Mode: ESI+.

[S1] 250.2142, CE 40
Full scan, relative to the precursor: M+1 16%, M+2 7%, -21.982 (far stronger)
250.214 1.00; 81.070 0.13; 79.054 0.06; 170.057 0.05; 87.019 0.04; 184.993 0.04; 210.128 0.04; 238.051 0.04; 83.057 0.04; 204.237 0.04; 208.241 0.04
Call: Composition C14H29NNaO+; not identified further. Another ion of the same compound would help confirm this. Retention time: 9.2 min.

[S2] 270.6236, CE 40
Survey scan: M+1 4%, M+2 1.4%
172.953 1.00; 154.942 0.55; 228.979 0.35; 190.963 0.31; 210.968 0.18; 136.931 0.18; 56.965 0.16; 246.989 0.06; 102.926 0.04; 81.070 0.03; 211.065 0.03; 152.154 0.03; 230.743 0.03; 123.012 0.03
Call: Likely inorganic or metal-containing ion. Retention time: 9.3 min.

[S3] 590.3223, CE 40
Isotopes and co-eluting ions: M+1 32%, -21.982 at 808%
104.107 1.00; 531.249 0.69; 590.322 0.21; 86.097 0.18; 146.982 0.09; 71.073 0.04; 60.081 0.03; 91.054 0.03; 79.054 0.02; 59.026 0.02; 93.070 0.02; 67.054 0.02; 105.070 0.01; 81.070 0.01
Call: A weak lead: LPC 22:6, C30H50NO7P, [M+Na]+. Retention time: 9.3 min.
Peak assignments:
  86.097 C5H12N+
  104.107 C5H14NO+
  146.982 C2H5NaO4P+
  531.249 C27H41NaO7P+ (loss of C3H9N)
  590.322 C30H50NNaO7P+ precursor

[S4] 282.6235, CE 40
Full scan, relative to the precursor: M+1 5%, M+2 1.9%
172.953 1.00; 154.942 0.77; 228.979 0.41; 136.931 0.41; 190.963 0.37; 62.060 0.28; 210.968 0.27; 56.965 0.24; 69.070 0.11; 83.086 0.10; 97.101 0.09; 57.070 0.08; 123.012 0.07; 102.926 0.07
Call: Likely multiply charged ion. Another ion of the same compound would help confirm this. Retention time: 9.3 min.

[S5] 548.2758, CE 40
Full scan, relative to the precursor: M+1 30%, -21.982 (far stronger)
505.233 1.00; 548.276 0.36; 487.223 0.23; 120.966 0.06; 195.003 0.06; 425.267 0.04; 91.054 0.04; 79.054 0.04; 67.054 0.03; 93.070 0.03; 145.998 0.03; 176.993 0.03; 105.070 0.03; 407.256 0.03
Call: Likely the lipid LPE 22:6 (C27H44NO7P, [M+Na]+). Retention time: 9.3 min.
Peak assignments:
  91.054 C7H7+
  195.003 C3H9NaO6P+
  487.223 C25H37NaO6P+ (loss of C2H7NO)
  505.233 C25H39NaO7P+ (loss of C2H5N)
  548.276 C27H44NNaO7P+ precursor

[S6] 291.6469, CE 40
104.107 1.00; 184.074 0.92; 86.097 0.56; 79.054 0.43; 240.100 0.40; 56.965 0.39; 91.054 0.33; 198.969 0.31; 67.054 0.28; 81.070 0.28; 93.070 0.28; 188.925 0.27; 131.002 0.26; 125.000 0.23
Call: No confident match or formula. The spectrum may be mixed. Retention time: 9.3 min.

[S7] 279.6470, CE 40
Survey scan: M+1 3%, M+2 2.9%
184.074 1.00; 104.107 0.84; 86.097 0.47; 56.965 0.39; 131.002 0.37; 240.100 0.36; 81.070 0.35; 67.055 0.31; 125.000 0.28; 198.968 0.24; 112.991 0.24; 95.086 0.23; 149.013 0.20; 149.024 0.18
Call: Likely multiply charged ion. Another ion of the same compound would help confirm this. Retention time: 9.3 min.

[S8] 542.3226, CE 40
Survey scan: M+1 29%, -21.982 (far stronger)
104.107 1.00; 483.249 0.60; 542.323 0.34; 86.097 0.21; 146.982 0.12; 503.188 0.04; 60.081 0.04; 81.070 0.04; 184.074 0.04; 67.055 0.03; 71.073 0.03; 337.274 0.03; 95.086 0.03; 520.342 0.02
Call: Ion C26H50NNaO7P+, likely [M+Na]+ of C26H50NO7P; structure open. Retention time: 9.3 min.
Peak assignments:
  60.081 C3H10N+
  81.070 C6H9+
  86.097 C5H12N+
  104.107 C5H14NO+
  146.982 C2H5NaO4P+
  483.249 C23H41NaO7P+ (loss of C3H9N)
  542.323 C26H50NNaO7P+ precursor

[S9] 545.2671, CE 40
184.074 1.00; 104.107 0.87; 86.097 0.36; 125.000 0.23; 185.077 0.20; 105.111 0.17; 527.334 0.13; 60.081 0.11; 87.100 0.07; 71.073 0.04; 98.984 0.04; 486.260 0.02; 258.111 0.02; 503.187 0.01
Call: Unknown. The spectrum may be mixed. Retention time: 9.3 min.

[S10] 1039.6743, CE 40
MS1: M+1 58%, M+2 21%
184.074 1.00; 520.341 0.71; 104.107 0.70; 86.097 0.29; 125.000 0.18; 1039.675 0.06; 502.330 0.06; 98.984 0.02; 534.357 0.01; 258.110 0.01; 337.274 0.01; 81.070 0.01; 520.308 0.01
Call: Ion formula probably C52H101N2O14P2+. Retention time: 9.3 min.
Peak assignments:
  86.097 C5H12N+
  104.107 C5H14NO+
  125.000 C2H6O4P+
  184.074 C5H15NO4P+
  1039.675 C52H101N2O14P2+ precursor

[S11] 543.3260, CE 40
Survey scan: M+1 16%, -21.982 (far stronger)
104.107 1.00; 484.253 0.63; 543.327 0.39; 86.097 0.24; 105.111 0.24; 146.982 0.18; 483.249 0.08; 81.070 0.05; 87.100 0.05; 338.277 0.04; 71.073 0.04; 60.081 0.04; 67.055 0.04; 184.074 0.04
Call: Likely the lipid LPC 18:2 (C26H50NO7P, [M+Na]+). The selected precursor is its M+1 isotope peak. Retention time: 9.3 min.

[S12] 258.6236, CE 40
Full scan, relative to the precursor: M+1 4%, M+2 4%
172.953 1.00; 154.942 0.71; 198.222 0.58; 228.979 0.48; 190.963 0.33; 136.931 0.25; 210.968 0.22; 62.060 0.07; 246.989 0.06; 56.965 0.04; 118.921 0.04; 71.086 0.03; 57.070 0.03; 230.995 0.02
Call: Likely multiply charged ion. Another ion of the same compound would help confirm this. Retention time: 9.4 min.

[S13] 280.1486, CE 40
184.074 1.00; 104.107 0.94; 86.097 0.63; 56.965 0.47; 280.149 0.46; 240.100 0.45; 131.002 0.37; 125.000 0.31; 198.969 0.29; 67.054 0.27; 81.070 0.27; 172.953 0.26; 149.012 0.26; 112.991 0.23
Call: Unknown. The spectrum may be mixed. Retention time: 9.4 min.

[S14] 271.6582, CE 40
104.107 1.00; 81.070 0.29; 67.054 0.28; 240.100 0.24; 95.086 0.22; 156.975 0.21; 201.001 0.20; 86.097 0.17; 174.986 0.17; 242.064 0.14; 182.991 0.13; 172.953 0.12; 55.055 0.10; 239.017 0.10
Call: Not annotated. The spectrum may be mixed. Retention time: 9.4 min.

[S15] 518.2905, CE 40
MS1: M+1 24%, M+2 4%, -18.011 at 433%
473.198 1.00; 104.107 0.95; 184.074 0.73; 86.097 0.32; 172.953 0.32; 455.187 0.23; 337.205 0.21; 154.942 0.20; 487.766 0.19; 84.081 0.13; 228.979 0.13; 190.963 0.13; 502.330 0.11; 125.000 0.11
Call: Unassigned. Retention time: 9.4 min.

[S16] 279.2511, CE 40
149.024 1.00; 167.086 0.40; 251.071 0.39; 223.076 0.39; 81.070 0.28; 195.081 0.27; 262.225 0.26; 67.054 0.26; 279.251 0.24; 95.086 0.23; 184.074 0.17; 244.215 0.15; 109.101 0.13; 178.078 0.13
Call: Composition C18H32NO+; not identified further. The selected precursor is its M+1 isotope peak. The spectrum may be mixed. Retention time: 9.4 min.

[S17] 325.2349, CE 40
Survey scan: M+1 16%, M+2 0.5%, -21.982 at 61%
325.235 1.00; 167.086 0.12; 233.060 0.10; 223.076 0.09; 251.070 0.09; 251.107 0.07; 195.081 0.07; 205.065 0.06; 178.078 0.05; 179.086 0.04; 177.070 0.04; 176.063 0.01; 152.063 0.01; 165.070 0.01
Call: Composition C17H34NaO4+; not identified further. Another ion of the same compound would help confirm this. Retention time: 9.4 min.

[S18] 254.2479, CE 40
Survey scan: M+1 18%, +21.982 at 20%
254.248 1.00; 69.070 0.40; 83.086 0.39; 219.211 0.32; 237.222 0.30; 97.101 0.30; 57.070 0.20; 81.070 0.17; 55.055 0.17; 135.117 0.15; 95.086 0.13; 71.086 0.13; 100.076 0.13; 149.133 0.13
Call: Ion C16H32NO+, likely [M+H]+ of C16H31NO; structure open. Retention time: 9.4 min.
Peak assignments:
  55.055 C4H7+
  57.070 C4H9+
  69.070 C5H9+
  71.086 C5H11+
  81.070 C6H9+
  83.086 C6H11+
  95.086 C7H11+
  97.101 C7H13+
  100.076 C5H10NO+
  135.117 C10H15+
  219.211 C16H27+ (loss of H2O + NH3)
  237.222 C16H29O+ (loss of NH3)
  254.248 C16H32NO+ precursor

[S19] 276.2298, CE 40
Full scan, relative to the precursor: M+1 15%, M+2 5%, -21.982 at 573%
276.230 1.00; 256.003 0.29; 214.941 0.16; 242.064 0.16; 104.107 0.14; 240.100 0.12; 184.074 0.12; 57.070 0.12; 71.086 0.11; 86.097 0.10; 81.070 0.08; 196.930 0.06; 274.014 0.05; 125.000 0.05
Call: Unassigned. Retention time: 9.4 min.

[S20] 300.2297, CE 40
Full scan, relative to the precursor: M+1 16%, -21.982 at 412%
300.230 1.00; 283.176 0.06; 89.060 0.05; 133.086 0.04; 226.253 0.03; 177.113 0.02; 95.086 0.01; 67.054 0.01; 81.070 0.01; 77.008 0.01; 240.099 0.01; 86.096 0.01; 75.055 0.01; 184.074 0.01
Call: Composition C18H31NNaO+; not identified further. Another ion of the same compound would help confirm this. Retention time: 9.4 min.

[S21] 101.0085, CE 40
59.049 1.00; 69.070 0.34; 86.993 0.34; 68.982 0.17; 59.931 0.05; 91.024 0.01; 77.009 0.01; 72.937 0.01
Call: Unassigned. The spectrum may be mixed. Retention time: 9.4 min.

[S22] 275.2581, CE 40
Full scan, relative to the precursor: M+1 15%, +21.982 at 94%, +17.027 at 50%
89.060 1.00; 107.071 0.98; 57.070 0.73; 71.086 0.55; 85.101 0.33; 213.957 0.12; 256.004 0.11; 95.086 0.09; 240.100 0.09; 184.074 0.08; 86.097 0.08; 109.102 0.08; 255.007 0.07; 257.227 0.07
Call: [M+H]+ of C16H34O3; probably 2-(2-dodecoxyethoxy)ethanol, CCCCCCCCCCCCOCCOCCO or a near isomer. Likely class: Organooxygen compounds. Retention time: 9.4 min.
Peak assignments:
  57.070 C4H9+
  71.086 C5H11+
  85.101 C6H13+
  95.086 C7H11+
  107.071 C4H11O3+
  109.102 C8H13+
Structure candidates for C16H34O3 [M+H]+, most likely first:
  2-(2-dodecoxyethoxy)ethanol, CCCCCCCCCCCCOCCOCCO: 0.74
  other: 0.26

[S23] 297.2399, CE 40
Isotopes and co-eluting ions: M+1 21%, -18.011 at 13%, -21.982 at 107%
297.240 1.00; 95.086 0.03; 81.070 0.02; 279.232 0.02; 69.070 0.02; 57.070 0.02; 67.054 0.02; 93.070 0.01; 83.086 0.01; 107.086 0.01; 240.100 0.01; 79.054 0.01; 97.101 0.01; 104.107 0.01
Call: Unknown. Retention time: 9.4 min.

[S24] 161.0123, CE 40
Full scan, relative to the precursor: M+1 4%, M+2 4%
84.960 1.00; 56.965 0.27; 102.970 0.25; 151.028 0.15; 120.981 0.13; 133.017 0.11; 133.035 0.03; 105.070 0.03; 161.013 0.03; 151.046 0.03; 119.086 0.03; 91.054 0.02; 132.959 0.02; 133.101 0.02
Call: Likely calcium adduct ion: CaC4H9O4+. Retention time: 9.5 min.

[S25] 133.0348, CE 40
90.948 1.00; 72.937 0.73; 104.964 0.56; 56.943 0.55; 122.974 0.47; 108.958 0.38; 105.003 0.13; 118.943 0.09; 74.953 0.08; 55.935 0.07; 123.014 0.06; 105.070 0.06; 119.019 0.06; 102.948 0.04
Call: Likely inorganic or metal-containing ion. The spectrum may be mixed. Retention time: 9.5 min.

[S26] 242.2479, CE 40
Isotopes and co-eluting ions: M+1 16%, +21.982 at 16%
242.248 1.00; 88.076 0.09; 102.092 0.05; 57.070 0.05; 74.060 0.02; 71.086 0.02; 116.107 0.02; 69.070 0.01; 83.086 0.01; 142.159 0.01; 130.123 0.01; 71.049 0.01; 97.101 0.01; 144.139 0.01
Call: [M+H]+ of C15H31NO; a weak lead is Pentadecanamide, CCCCCCCCCCCCCCC(N)=O or something close to it. Retention time: 9.5 min.
Peak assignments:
  57.070 C4H9+
  69.070 C5H9+
  71.049 C4H7O+
  71.086 C5H11+
  74.060 C3H8NO+
  83.086 C6H11+
  88.076 C4H10NO+
  97.101 C7H13+
  102.092 C5H12NO+
  116.107 C6H14NO+
  130.123 C7H16NO+
  142.159 C9H20N+
  144.139 C8H18NO+ (loss of C7H14)
  242.248 C15H32NO+ precursor
Structure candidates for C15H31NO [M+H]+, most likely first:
  Pentadecanamide, CCCCCCCCCCCCCCC(N)=O: 0.29
  other: 0.71

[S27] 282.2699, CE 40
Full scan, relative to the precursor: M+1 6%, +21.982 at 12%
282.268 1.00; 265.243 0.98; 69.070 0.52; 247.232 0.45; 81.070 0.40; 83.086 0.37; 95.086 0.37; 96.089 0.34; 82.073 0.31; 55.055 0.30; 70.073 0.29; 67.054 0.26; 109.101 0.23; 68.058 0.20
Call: Ion formula probably C18H34NO+. The selected precursor is its M+2 isotope peak. Retention time: 9.5 min.

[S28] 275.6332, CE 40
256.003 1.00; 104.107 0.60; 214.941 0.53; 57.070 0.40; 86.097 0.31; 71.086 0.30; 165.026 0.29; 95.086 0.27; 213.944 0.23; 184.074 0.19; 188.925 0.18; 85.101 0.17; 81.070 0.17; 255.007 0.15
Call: No annotation. Retention time: 9.5 min.

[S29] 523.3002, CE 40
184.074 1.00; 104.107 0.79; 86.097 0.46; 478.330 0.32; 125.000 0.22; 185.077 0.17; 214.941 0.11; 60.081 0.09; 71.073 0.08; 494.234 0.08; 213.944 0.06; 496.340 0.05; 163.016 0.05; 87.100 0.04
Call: Not annotated. The spectrum may be mixed. Retention time: 9.5 min.

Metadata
Species: Mus musculus
Instrument: Thermo Q Exactive HF hybrid Orbitrap
Material: brown adipose tissue
Method: positive mode, BEH C18
Time: 2 days
Treatment: room temperature control 23 C
Genotype: wild type
Data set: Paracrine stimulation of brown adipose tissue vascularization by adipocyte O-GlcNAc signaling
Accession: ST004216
